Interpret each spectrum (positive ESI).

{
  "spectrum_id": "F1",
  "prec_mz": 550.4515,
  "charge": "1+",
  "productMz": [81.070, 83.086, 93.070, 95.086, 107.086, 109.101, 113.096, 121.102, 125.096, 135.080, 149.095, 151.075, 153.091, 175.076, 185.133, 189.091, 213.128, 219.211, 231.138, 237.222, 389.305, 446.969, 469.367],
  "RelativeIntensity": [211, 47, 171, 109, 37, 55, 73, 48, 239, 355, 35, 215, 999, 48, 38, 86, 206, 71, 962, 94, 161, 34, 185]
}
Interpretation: Fragments with one fitting formula: 135.080 C9H11O+, 125.096 C8H13O+, 113.096 C7H13O+, 109.101 C8H13+, 95.086 C7H11+, 93.070 C7H9+, 81.070 C6H9+. Retention time: 623 s.

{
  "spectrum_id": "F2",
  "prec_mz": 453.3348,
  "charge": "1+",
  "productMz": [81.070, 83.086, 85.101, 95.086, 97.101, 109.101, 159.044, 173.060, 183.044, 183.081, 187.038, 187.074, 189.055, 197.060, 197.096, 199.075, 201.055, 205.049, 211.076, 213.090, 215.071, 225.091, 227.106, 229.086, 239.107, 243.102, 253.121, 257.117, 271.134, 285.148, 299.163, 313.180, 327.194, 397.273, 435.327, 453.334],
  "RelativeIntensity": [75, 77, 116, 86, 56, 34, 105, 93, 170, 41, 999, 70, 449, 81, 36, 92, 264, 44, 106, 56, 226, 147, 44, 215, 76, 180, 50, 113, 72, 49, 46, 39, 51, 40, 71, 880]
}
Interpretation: Tentative composition C30H45O3+. A better scan would help confirm this. Retention time: 627 s.
Fragment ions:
- 81.070 C6H9+
- 83.086 C6H11+
- 85.101 C6H13+
- 95.086 C7H11+
- 97.101 C7H13+
- 159.044 C10H7O2+
- 173.060 C11H9O2+
- 183.044 C12H7O2+
- 183.081 C13H11O+
- 187.038 C11H7O3+
- 189.055 C11H9O3+
- 197.060 C13H9O2+
- 199.075 C13H11O2+
- 201.055 C12H9O3+
- 211.076 C14H11O2+
- 213.090 C14H13O2+
- 215.071 C13H11O3+
- 225.091 C15H13O2+
- 227.106 C15H15O2+
- 229.086 C14H13O3+
- 239.107 C16H15O2+
- 243.102 C15H15O3+
- 257.117 C16H17O3+ (C14H28 lost)
- 271.134 C17H19O3+ (C13H26 lost)
- 285.148 C18H21O3+ (C12H24 lost)
- 397.273 C26H37O3+ (C4H8 lost)
- 435.327 C30H43O2+ (H2O lost)
- 453.334 precursor
Structure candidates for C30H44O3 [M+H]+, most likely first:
- 12% CC(=CCC1=C(O)c2ccccc2C(=O)C1=O)CCCC(C)CCCC(C)CCCC(C)C
- 88% none of these

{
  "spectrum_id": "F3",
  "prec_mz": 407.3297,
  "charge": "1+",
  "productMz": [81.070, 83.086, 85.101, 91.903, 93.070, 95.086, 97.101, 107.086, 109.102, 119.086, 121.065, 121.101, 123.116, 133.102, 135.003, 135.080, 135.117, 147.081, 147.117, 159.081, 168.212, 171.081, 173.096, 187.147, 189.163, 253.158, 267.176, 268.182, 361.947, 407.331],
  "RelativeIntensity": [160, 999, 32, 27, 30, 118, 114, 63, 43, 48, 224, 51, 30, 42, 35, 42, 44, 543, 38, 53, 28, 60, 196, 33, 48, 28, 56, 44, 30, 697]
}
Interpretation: Tentative composition C29H43O+. Retention time: 627 s.
Fragment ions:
- 81.070 C6H9+
- 83.086 C6H11+
- 95.086 C7H11+
- 97.101 C7H13+
- 107.086 C8H11+
- 109.102 C8H13+
- 119.086 C9H11+
- 121.065 C8H9O+
- 121.101 C9H13+
- 133.102 C10H13+
- 135.080 C9H11O+
- 135.117 C10H15+
- 147.081 C10H11O+
- 159.081 C11H11O+
- 171.081 C12H11O+
- 173.096 C12H13O+
- 189.163 C14H21+
- 407.331 precursor
Structure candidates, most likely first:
- 8% CCC(C=CC(C)C1CCC2C3C=CC4=CC(=O)C=CC4(C)C3CCC12C)C(C)C as [M+H]+
- 3% CCC(O)(C=CC(C)C1CCC2C3CCC4=CC(=O)C=CC4(C)C3CCC12C)C(C)C as [M+H-H2O]+ (in silico)
- 89% none of these

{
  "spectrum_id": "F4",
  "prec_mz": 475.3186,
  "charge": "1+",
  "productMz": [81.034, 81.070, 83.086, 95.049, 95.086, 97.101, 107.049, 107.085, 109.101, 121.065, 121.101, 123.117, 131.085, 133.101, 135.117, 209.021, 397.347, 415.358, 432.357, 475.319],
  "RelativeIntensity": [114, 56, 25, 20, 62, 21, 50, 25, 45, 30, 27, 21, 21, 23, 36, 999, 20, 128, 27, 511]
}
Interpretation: Likely formula C30H44O3 ([M+Na]+, ion C30H44NaO3+). This ion alone may not settle the call. Retention time: 629 s.
Fragment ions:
- 81.034 C5H5O+
- 81.070 C6H9+
- 95.086 C7H11+
- 107.049 C7H7O+
- 109.101 C8H13+
- 209.021 C11H6NaO3+
- 475.319 precursor

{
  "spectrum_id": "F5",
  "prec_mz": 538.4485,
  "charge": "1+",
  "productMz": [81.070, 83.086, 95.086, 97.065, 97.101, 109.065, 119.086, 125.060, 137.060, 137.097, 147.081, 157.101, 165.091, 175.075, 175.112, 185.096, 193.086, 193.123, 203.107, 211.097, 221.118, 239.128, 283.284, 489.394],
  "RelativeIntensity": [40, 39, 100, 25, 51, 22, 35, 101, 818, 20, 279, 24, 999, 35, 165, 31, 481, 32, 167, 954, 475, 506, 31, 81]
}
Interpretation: Formula candidates: C32H60NO5+ (98% of fragment height). Top candidate: [M+NH4]+ of C32H56O5. Assuming C32H60NO5+: peaks explained: 489.394 C31H53O4+, 239.128 C13H19O4+, 221.118 C13H17O3+, 211.097 C11H15O4+, 203.107 C13H15O2+, 193.086 C11H13O3+, 175.112 C12H15O+, 165.091 C10H13O2+, 147.081 C10H11O+, 137.060 C8H9O2+, 125.060 C7H9O2+, 97.101 C7H13+, 95.086 C7H11+, 81.070 C6H9+. Retention time: 629 s.

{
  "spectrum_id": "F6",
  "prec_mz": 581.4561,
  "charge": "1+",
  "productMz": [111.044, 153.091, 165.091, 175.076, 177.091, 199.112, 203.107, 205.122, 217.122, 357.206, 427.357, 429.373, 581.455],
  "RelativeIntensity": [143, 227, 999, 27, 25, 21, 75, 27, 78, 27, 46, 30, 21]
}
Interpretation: Formula candidates: C38H61O4+ (100% of fragment height). Assuming C38H61O4+: fragments: 427.357 C29H47O2+, 217.122 C14H17O2+, 203.107 C13H15O2+, 165.091 C10H13O2+, 153.091 C9H13O2+, 111.044 C6H7O2+. Retention time: 630 s.

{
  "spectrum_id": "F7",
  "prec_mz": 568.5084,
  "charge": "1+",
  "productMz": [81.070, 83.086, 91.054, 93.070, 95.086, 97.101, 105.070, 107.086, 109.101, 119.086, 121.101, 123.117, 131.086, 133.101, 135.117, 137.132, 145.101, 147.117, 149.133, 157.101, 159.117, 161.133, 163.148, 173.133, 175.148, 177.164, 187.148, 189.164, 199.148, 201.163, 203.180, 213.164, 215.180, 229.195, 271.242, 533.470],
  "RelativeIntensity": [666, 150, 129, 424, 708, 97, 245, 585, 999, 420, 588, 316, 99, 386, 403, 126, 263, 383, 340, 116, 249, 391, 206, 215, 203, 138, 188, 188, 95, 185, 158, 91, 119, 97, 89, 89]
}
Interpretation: Likely formula C38H62O2 ([M+NH4]+, ion C38H66NO2+). Retention time: 632 s.
Fragment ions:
- 81.070 C6H9+
- 83.086 C6H11+
- 91.054 C7H7+
- 93.070 C7H9+
- 95.086 C7H11+
- 97.101 C7H13+
- 105.070 C8H9+
- 107.086 C8H11+
- 109.101 C8H13+
- 119.086 C9H11+
- 121.101 C9H13+
- 123.117 C9H15+
- 131.086 C10H11+
- 133.101 C10H13+
- 135.117 C10H15+
- 137.132 C10H17+
- 145.101 C11H13+
- 147.117 C11H15+
- 149.133 C11H17+
- 157.101 C12H13+
- 159.117 C12H15+
- 161.133 C12H17+
- 163.148 C12H19+
- 173.133 C13H17+
- 175.148 C13H19+
- 177.164 C13H21+
- 187.148 C14H19+
- 189.164 C14H21+
- 199.148 C15H19+
- 201.163 C15H21+
- 203.180 C15H23+
- 213.164 C16H21+
- 215.180 C16H23+
- 229.195 C17H25+
- 271.242 C20H31+

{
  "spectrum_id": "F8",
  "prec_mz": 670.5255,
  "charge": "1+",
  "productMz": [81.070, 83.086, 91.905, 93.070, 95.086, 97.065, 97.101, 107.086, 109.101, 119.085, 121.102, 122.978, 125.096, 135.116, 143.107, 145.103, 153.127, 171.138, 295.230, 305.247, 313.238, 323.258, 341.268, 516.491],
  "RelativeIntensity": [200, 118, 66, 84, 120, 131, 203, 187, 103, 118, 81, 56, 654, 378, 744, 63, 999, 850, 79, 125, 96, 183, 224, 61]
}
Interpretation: Likely formula C38H68O8 ([M+NH4]+, ion C38H72NO8+). Retention time: 633 s.
Fragment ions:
- 81.070 C6H9+
- 83.086 C6H11+
- 93.070 C7H9+
- 95.086 C7H11+
- 97.065 C6H9O+
- 97.101 C7H13+
- 107.086 C8H11+
- 109.101 C8H13+
- 119.085 C9H11+
- 121.102 C9H13+
- 125.096 C8H13O+
- 135.116 C10H15+
- 143.107 C8H15O2+
- 153.127 C10H17O+
- 171.138 C10H19O2+
- 305.247 C20H33O2+
- 313.238 C18H33O4+
- 323.258 C20H35O3+
- 341.268 C20H37O4+

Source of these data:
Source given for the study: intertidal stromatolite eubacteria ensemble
Mass spectrometer: Q Exactive
Preparation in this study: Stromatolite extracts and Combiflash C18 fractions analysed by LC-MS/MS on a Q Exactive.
This injection: setting: intertidal pool
Data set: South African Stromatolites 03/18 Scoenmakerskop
